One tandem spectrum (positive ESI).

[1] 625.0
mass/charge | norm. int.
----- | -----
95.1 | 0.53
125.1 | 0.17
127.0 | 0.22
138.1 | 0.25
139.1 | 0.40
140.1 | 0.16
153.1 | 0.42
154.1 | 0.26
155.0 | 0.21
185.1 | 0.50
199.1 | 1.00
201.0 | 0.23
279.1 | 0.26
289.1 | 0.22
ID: Reads as inorganic or metal-containing ion. This scan alone may not settle the call. RT = 27 s

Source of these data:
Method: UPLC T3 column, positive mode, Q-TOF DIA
Run type: blank
Study: CoverCrop RootExudates LCMS/MS DIA
Tags: cover crops, root exudates
